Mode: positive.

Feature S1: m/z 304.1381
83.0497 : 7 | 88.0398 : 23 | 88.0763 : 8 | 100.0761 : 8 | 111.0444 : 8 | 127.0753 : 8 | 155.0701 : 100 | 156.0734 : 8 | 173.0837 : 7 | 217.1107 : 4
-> Ranked ion formulas (unconfirmed): C13H22NO7+, score 0.65. Assuming C13H22NO7+: assigned ions: 127.0753 C7H11O2+, 111.0444 C6H7O2+, 83.0497 C5H7O+. It comes off at 2.3 min.

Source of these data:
Species: Homo sapiens
Instrument: Q Exactive
Study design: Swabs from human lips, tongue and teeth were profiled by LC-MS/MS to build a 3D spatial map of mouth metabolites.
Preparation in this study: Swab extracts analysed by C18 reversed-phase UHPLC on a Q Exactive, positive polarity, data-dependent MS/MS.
Material: mouth swab
Method: C18 RP-UHPLC, Q Exactive, positive mode
Dataset: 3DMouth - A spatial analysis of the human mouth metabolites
Tags: Human, Swab, Mouth, Teeth
Accession: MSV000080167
